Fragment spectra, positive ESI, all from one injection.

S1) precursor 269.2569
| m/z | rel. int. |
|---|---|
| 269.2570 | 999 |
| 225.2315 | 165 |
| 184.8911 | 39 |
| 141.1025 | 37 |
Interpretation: The ion is C16H33N2O+. This scan alone may not settle the call. (p = 0.93). Observed at 373 s.
Peak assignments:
- m/z 269.2570 precursor
- m/z 225.2315 C14H29N2+ (C2H4O lost)
- m/z 141.1025 C7H13N2O+
Ranked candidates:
- 2-(2-undecyl-4,5-dihydroimidazol-1-yl)ethanol, CCCCCCCCCCCC1=NCCN1CCO as [M+H]+: 9%
- CCCCCCCCCCC1=NCC[N+]1(C)CCO as [M]+ (in silico): 4%
- something else: 87%

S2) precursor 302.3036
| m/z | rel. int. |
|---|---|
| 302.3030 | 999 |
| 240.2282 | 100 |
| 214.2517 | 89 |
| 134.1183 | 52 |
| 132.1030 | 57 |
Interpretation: Best ion formula, uncertain: C18H40NO2+. This scan alone may not settle the call. (p = 0.75). Observed at 391 s.
Peak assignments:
- m/z 302.3030 precursor
- m/z 214.2517 C14H32N+ (C4H8O2 lost)
- m/z 134.1183 C6H16NO2+
- m/z 132.1030 C6H14NO2+

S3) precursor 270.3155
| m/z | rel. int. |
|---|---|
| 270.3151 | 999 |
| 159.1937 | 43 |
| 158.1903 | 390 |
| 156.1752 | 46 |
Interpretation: [M]+ of C18H40N, probably Dimethyldioctylammonium, CCCCCCCC[N+](C)(C)CCCCCCCC. (p = 0.83). Observed at 445 s.
Peak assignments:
- m/z 270.3151 precursor
- m/z 158.1903 C10H24N+
- m/z 156.1752 C10H22N+
Ranked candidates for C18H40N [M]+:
- Dimethyldioctylammonium, CCCCCCCC[N+](C)(C)CCCCCCCC: 83%
- something else: 17%

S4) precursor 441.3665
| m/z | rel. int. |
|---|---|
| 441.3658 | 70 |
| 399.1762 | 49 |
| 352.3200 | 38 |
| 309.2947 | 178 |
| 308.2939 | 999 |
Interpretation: Best ion formula, uncertain: C25H49N2O4+. (p = 0.61). Observed at 470 s.
Peak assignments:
- m/z 441.3658 precursor
- m/z 308.2939 C20H38NO+
Ranked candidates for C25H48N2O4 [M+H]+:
- CCCCCCCCC=CCCCCCCCC(=O)NCCN(CCO)CCC(=O)O: 6%
- CCCCCCCCC=CCCCCCCCC(=O)NCCN(CCO)C(C)C(=O)O (in silico): 5%
- something else: 89%

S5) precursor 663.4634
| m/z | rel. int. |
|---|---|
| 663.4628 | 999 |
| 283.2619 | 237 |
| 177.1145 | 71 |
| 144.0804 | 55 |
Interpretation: Tentatively C13-Alcohol-10-ethoxylate, CCCCCCCCCCCCCOCCOCCOCCOCCOCCOCCOCCOCCOCCOCCO or a related isomer (C33H68O11, [M+Na]+). Another ion of the same compound would help confirm this. (p = 0.51). Observed at 529 s.
Peak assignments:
- m/z 663.4628 precursor
- m/z 283.2619 C18H35O2+

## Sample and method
Study organism: Homo sapiens
Acquired on: maXis
Preparation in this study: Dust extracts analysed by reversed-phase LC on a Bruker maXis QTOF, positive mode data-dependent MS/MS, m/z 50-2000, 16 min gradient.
Material: child mattress dust
Health: no asthma
Project: Mattress Dust
Repository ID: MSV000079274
